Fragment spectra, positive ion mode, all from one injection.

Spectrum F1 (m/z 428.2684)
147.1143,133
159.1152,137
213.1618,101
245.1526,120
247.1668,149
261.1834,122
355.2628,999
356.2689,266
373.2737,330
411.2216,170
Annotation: Low-mass fragments fit 159.1152 C12H15+. Formula candidates: C27H39ClNO+ 0.10. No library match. Eluted at 5.2 min.

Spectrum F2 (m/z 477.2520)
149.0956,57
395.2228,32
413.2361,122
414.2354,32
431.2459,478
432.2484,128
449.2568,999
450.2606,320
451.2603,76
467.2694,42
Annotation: Neutral losses: CH2O2 to 431.2459. Low-mass fragments fit 149.0956 C10H13O+. Formula: undetermined. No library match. Eluted at 5.4 min.

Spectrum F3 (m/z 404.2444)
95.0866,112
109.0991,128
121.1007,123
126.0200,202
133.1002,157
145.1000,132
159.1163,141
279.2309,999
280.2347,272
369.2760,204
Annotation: Ion formula probably C20H38NO5S+. Confidence 0.67. Eluted at 5.8 min.
Assigned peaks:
  121.1007 C9H13+
  126.0200 C2H8NO3S+
  133.1002 C10H13+
  145.1000 C11H13+
  159.1163 C12H15+
  279.2309 C18H31O2+ (C2H7NO3S lost)

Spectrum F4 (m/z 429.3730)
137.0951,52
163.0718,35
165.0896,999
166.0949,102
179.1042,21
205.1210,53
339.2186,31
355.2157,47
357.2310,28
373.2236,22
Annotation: Ion formula probably C29H49O2+. A better scan would help confirm this. Confidence 0.56. Eluted at 7.4 min.
Assigned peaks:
  137.0951 C9H13O+
  165.0896 C10H13O2+
  205.1210 C13H17O2+

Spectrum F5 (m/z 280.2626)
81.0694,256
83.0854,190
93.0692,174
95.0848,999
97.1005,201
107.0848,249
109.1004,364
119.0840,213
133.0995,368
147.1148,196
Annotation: A weak lead: FA 18:2 amide, C18H33NO, [M+H]+. Confidence 0.64. Eluted at 7.5 min.
Assigned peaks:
  81.0694 C6H9+ (C12H25NO lost)
  83.0854 C6H11+ (C12H23NO lost)
  93.0692 C7H9+ (C11H25NO lost)
  95.0848 C7H11+ (C11H23NO lost)
  97.1005 C7H13+ (C11H21NO lost)
  107.0848 C8H11+ (C10H23NO lost)
  109.1004 C8H13+ (C10H21NO lost)
  119.0840 C9H11+ (C9H23NO lost)
  133.0995 C10H13+ (C8H21NO lost)
  147.1148 C11H15+ (C7H19NO lost)

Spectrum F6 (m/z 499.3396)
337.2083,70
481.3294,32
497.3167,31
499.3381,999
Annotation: Ion formula probably C29H48NaO5+. A better scan would help confirm this. Eluted at 8.1 min.

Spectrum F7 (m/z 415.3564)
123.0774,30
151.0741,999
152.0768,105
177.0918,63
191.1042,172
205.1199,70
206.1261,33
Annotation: Ion C28H47O2+, likely [M+H]+ of C28H46O2; structure open. Confidence 0.70. Eluted at 8.7 min.
Assigned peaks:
  151.0741 C9H11O2+
  191.1042 C12H15O2+
  205.1199 C13H17O2+
Structure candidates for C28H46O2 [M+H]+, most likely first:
  CC(C)=CCCC(C)CCCC(C)CCCC1(C)CCc2cc(O)c(C)c(C)c2O1: 0.19
  CC(C)=CCCC(C)CCCC(C)CCCC1(C)CCc2c(C)c(O)cc(C)c2O1: 0.13
  other: 0.68

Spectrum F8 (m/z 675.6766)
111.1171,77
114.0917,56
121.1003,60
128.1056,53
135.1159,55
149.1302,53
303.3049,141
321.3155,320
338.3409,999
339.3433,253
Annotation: A weak lead: FA 22:1 amide, C22H43NO, [2M+H]+. This ion alone may not settle the call. Confidence 0.58. Eluted at 9.2 min.
Assigned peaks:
  121.1003 C9H13+
  128.1056 C7H14NO+
  135.1159 C10H15+
  338.3409 C22H44NO+

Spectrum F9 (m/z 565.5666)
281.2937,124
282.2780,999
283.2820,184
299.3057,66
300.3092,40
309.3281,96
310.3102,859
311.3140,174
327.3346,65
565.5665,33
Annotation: Ion formula probably C36H73N2O2+. This spectrum alone may not be enough to confirm it. Eluted at 9.5 min.

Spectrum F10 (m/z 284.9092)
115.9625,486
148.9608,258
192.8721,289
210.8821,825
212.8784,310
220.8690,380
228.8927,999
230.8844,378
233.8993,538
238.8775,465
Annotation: Likely inorganic or metal-containing ion. Confidence 0.80. Eluted at 10.7 min.

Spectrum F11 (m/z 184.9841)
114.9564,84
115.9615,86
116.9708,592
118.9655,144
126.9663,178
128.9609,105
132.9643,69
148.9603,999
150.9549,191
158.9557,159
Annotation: Likely inorganic or metal-containing ion. Confidence 0.80. Eluted at 11.0 min.

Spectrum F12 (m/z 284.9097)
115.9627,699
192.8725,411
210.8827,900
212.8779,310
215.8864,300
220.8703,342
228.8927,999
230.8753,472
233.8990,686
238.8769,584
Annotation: Likely inorganic or metal-containing ion. Confidence 0.80. Eluted at 11.2 min.

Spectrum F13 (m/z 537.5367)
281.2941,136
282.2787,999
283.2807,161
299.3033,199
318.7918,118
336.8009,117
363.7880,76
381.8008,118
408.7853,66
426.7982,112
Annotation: Tentatively N-[2-(hexadecanoylamino)ethyl]hexadecanamide, CCCCCCCCCCCCCCCC(=O)NCCNC(=O)CCCCCCCCCCCCCCC or a related isomer (C34H68N2O2, [M+H]+). Likely class: Fatty Acyls. A better scan would help confirm this. Confidence 0.65. Eluted at 11.4 min.
Assigned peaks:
  281.2941 C18H37N2+
  282.2787 C18H36NO+
  299.3033 C18H39N2O+
Structure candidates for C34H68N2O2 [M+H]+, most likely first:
  N-[2-(hexadecanoylamino)ethyl]hexadecanamide, CCCCCCCCCCCCCCCC(=O)NCCNC(=O)CCCCCCCCCCCCCCC: 0.65
  other: 0.35

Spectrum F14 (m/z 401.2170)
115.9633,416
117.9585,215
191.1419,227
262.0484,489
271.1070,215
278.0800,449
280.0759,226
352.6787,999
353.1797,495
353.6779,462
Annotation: Likely metal adduct ion. Confidence 0.53. Eluted at 11.4 min.

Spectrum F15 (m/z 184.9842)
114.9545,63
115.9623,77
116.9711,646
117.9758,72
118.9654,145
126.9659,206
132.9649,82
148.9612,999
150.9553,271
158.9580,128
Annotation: Likely inorganic or metal-containing ion. Confidence 0.80. Eluted at 11.5 min.

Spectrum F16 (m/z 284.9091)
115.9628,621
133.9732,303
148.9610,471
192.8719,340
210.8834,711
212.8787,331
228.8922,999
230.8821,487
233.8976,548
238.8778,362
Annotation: Likely inorganic or metal-containing ion. Confidence 0.80. Eluted at 11.7 min.

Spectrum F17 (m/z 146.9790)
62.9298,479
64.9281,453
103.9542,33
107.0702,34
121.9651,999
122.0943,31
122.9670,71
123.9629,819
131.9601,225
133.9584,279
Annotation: Likely inorganic or metal-containing ion. Confidence 0.80. Eluted at 12.2 min.

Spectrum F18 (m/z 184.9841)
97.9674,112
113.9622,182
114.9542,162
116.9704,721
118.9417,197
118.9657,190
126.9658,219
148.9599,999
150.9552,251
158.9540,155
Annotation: Likely inorganic or metal-containing ion. Confidence 0.80. Eluted at 12.2 min.

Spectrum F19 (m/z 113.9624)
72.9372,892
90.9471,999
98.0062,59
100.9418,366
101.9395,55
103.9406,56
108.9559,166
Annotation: Likely inorganic or metal-containing ion. Confidence 0.80. Eluted at 12.2 min.

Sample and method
Organism or sample type: Mus musculus
Instrument: impact
Method: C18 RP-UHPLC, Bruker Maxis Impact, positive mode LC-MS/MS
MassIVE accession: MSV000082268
